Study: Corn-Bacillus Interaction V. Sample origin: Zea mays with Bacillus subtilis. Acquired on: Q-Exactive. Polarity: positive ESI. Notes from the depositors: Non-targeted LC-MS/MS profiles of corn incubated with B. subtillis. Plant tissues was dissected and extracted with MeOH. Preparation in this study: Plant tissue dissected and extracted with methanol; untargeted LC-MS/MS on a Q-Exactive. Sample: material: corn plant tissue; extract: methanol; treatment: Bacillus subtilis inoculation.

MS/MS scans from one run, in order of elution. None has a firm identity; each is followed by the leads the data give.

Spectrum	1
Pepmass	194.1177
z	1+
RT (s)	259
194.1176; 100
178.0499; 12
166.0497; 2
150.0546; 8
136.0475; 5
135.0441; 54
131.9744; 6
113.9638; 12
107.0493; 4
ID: Likely formula C11H15NO2 ([M+H]+, ion C11H16NO2+). Confidence 0.74.
Assigned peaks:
- m/z 194.1176 C11H16NO2+ (precursor)
- m/z 150.0546 C8H8NO2+
- m/z 135.0441 C8H7O2+
- m/z 107.0493 C7H7O+

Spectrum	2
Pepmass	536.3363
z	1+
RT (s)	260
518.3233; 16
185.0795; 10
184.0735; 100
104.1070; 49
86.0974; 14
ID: Tentatively the lipid LPC 18:2;O (C26H50NO8P, [M+H]+). Confidence 0.94.
Assigned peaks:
- m/z 518.3233 C26H49NO7P+
- m/z 184.0735 C5H15NO4P+
- m/z 104.1070 C5H14NO+
- m/z 86.0974 C5H12N+

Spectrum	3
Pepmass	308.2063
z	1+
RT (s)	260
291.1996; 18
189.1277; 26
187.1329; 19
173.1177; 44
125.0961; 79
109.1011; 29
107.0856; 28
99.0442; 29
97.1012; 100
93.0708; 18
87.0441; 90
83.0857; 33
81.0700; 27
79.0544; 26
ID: Candidate ion formulas, none certain: C14H30NO6+, score 0.64. The first would be C14H26O6 as [M+NH4]+. Under C14H30NO6+: assigned ions: 189.1277 C13H17O+, 187.1329 C10H19O3+, 173.1177 C9H17O3+, 125.0961 C8H13O+, 109.1011 C8H13+, 107.0856 C8H11+, 99.0442 C5H7O2+, 97.1012 C7H13+, 93.0708 C7H9+, 87.0441 C4H7O2+, 83.0857 C6H11+, 81.0700 C6H9+, 79.0544 C6H7+.

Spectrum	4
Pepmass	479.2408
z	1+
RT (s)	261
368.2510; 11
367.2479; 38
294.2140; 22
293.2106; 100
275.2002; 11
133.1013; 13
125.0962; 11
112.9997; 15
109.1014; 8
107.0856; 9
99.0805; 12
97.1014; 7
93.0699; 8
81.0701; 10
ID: By mass alone: 133.1013 C10H13+, 109.1014 C8H13+, 107.0856 C8H11+, 97.1014 C7H13+, 93.0699 C7H9+, 81.0701 C6H9+.

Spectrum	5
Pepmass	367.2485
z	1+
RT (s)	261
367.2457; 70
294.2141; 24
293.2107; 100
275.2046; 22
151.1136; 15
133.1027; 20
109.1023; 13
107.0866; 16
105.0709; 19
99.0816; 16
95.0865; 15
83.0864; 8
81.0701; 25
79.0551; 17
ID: Ion formula probably C21H35O5+. A better scan would help confirm this. Confidence 0.84.
Assigned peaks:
- m/z 367.2457 C21H35O5+ (precursor)
- m/z 293.2107 C18H29O3+
- m/z 105.0709 C8H9+
- m/z 95.0865 C7H11+
- m/z 83.0864 C6H11+
- m/z 81.0701 C6H9+
- m/z 79.0551 C6H7+
Possible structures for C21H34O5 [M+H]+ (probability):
- Cortolone, CC12CCC(O)CC1CCC1C2C(=O)CC2(C)C1CCC2(O)C(O)CO 10%
- other 90%

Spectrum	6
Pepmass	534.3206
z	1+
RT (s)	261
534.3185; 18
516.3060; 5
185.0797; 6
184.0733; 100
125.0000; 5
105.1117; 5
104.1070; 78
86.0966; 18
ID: Probably PC 18:2, C26H48NO8P, as [M+H]+. Confidence 0.88.
Assigned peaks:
- m/z 534.3185 C26H49NO8P+ (precursor)
- m/z 516.3060 C26H47NO7P+
- m/z 184.0733 C5H15NO4P+
- m/z 125.0000 C2H6O4P+
- m/z 104.1070 C5H14NO+
- m/z 86.0966 C5H12N+

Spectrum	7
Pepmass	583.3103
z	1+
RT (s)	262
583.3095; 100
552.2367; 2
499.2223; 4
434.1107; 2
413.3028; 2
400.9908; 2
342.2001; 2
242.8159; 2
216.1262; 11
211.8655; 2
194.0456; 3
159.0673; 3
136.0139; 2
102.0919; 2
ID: Composition C28H48NaO11+; not identified further. This ion alone may not settle the call.

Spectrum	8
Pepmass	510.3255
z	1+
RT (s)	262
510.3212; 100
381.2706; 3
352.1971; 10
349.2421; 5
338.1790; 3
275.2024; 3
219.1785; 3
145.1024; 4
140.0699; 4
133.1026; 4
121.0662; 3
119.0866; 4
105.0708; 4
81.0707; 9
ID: By mass alone: 105.0708 C8H9+, 81.0707 C6H9+.

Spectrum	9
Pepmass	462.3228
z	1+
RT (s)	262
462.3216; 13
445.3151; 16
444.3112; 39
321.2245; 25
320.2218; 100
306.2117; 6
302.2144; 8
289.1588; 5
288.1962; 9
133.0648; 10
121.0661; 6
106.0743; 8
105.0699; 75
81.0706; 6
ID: Ion formula probably C27H44NO5+. A better scan would help confirm this. Confidence 0.73.
Assigned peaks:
- m/z 462.3216 C27H44NO5+ (precursor)
- m/z 444.3112 C27H42NO4+
- m/z 320.2218 C19H30NO3+
- m/z 288.1962 C18H26NO2+
- m/z 133.0648 C9H9O+
- m/z 105.0699 C8H9+
- m/z 81.0706 C6H9+

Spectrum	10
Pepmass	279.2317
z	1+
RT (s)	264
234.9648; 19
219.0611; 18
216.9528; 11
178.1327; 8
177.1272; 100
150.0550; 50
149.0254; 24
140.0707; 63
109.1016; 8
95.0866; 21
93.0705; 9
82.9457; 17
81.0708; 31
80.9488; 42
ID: Ion formula probably C18H31O2+. A better scan would help confirm this.

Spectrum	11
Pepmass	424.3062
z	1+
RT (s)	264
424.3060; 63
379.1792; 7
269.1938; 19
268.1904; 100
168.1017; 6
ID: Candidate ion formulas, none certain: C24H42NO5+, score 0.60. Under C24H42NO5+: main product ions: 268.1904 C15H26NO3+, 168.1017 C9H14NO2+.

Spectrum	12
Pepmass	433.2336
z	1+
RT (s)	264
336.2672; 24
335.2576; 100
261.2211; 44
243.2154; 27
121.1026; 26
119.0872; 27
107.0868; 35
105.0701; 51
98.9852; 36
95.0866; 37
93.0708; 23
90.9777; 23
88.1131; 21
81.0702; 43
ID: Ion formula probably C21H38O7P+. A better scan would help confirm this. Confidence 0.78.
Assigned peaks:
- m/z 336.2672 C21H36O3+•
- m/z 335.2576 C21H35O3+
- m/z 261.2211 C18H29O+
- m/z 105.0701 C8H9+
- m/z 98.9852 H4O4P+
- m/z 95.0866 C7H11+
- m/z 93.0708 C7H9+
- m/z 81.0702 C6H9+

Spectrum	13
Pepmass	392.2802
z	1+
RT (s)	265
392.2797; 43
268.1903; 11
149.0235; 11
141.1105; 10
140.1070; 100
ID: Candidate ion formulas, none certain: C23H38NO4+, score 0.80. The first would be C23H37NO4 as [M+H]+. Under C23H38NO4+: main product ions: 268.1903 C15H26NO3+, 149.0235 C8H5O3+, 140.1070 C8H14NO+.

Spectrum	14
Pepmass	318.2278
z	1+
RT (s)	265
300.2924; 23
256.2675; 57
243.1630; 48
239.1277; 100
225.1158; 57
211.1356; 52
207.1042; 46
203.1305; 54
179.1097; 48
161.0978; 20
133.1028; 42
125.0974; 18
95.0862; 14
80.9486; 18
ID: Ion formula probably C16H32NO5+. The call may need more than this one scan. Some main peaks are unassigned, so the spectrum may be mixed.

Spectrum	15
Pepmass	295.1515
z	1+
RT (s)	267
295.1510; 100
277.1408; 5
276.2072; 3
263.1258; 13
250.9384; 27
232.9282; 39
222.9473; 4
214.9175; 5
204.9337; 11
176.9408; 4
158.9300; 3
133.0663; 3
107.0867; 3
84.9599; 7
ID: Likely formula C14H24O5 ([M+Na]+, ion C14H24NaO5+).

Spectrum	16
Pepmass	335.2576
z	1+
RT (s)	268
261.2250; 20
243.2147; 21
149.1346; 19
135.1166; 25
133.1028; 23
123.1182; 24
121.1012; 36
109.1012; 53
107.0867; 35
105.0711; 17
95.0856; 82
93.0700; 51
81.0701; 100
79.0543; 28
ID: Candidate ion formulas, none certain: C21H35O3+, score 0.86. Under C21H35O3+: assigned ions: 135.1166 C10H15+, 121.1012 C9H13+, 109.1012 C8H13+, 95.0856 C7H11+, 93.0700 C7H9+, 81.0701 C6H9+, 79.0543 C6H7+.

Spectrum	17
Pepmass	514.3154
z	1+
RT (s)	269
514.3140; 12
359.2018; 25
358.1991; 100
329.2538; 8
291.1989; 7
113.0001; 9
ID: Ion formula probably C28H45NNaO6+. This ion alone may not settle the call. Confidence 0.68.
Assigned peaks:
- m/z 514.3140 C28H45NNaO6+ (precursor)
- m/z 358.1991 C19H29NNaO4+

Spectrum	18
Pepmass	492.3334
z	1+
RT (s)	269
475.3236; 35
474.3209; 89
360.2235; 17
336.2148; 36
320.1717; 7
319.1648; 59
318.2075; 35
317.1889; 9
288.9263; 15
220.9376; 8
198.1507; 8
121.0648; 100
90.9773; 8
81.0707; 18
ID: Ion formula probably C28H46NO6+. A better scan would help confirm this. Confidence 0.81.
Assigned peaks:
- m/z 474.3209 C28H44NO5+
- m/z 318.2075 C19H28NO3+
- m/z 121.0648 C8H9O+
- m/z 81.0707 C6H9+

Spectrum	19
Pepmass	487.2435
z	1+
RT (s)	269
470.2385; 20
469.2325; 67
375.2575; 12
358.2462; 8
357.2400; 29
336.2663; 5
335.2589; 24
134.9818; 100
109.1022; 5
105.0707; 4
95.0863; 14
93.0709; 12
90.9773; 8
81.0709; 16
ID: Ion formula probably C22H41NaO8P+. Confidence 0.59.
Assigned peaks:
- m/z 469.2325 C22H39NaO7P+
- m/z 335.2589 C21H35O3+
- m/z 134.9818 CH5NaO4P+
- m/z 109.1022 C8H13+
- m/z 105.0707 C8H9+
- m/z 95.0863 C7H11+

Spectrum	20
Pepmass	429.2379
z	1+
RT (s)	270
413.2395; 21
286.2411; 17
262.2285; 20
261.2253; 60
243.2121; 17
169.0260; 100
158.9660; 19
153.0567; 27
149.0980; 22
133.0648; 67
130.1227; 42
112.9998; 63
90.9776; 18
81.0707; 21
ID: By mass alone: 81.0707 C6H9+.

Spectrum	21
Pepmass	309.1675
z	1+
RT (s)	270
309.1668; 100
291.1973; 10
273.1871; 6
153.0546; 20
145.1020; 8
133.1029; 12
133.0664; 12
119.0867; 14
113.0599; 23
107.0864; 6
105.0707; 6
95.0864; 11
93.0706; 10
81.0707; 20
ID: Likely formula C15H26O5 ([M+Na]+, ion C15H26NaO5+). Confidence 0.74.
Assigned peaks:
- m/z 309.1668 C15H26NaO5+ (precursor)
- m/z 153.0546 C8H9O3+
- m/z 145.1020 C11H13+
- m/z 113.0599 C6H9O2+
- m/z 107.0864 C8H11+
- m/z 105.0707 C8H9+
- m/z 95.0864 C7H11+
- m/z 93.0706 C7H9+
- m/z 81.0707 C6H9+

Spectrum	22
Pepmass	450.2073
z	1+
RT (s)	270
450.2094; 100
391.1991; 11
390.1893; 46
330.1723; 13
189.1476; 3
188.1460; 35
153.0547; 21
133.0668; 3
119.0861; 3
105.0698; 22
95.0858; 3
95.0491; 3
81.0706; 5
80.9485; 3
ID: By mass alone: 119.0861 C9H11+, 105.0698 C8H9+, 95.0858 C7H11+, 81.0706 C6H9+.

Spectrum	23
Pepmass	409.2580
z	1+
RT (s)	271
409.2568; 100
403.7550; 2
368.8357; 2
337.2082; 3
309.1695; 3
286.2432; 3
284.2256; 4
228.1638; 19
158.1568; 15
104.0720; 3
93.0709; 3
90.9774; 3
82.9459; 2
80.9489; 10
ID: Ion formula probably C23H37O6+. A better scan would help confirm this.

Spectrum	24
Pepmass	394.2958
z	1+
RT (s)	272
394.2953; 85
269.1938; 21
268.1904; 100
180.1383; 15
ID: Ion formula probably C23H40NO4+. A better scan would help confirm this. Confidence 0.81.
Assigned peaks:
- m/z 394.2953 C23H40NO4+ (precursor)
- m/z 268.1904 C15H26NO3+
- m/z 180.1383 C11H18NO+

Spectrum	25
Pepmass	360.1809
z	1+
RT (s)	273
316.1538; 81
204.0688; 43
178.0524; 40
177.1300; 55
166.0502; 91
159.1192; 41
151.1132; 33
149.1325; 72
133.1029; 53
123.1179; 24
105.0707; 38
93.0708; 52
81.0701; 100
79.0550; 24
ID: Ion formula probably C20H26NO5+. Confidence 0.63.
Assigned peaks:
- m/z 316.1538 C18H22NO4+
- m/z 166.0502 C8H8NO3+
- m/z 149.1325 C11H17+
- m/z 123.1179 C9H15+
- m/z 105.0707 C8H9+
- m/z 93.0708 C7H9+
- m/z 81.0701 C6H9+
- m/z 79.0550 C6H7+
Possible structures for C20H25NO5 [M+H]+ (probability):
- CC1C=CC2CCCCC2C1C(=O)C1C(=O)N2CCC3C(=O)OC1C32O 26%
- CC1C=CC2CCCCC2C1C(=O)C1=CC2(O)C(C(=O)O)CCN2C1=O 3%
- other 71%

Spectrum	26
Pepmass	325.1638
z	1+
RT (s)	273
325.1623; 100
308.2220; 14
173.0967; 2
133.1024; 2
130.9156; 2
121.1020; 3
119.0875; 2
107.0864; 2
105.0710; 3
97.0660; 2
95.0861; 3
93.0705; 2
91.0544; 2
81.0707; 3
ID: Ion formula probably C15H26NaO6+. This ion alone may not settle the call.

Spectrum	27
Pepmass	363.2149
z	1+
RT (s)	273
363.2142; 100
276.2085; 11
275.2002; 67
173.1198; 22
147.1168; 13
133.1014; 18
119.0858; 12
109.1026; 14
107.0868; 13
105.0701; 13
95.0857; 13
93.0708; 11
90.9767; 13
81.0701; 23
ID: Likely formula C19H32O5 ([M+Na]+, ion C19H32NaO5+). A better scan would help confirm this. Confidence 0.86.
Assigned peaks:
- m/z 363.2142 C19H32NaO5+ (precursor)
- m/z 276.2085 C18H28O2+•
- m/z 275.2002 C18H27O2+
- m/z 147.1168 C11H15+
- m/z 133.1014 C10H13+
- m/z 119.0858 C9H11+
- m/z 105.0701 C8H9+
- m/z 95.0857 C7H11+
- m/z 93.0708 C7H9+
- m/z 81.0701 C6H9+

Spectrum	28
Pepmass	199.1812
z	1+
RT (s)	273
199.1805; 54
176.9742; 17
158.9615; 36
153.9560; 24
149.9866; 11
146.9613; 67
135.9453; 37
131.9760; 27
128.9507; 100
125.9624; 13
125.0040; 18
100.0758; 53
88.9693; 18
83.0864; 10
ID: Ion formula probably C11H23N2O+. The call may need more than this one scan. Some main peaks are unassigned, so the spectrum may be mixed.

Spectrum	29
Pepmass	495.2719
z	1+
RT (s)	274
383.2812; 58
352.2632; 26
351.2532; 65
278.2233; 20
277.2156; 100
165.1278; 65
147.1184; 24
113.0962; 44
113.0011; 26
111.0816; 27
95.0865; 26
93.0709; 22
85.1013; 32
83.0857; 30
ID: By mass alone: 165.1278 C11H17O+, 95.0865 C7H11+, 85.1013 C6H13+, 83.0857 C6H11+.
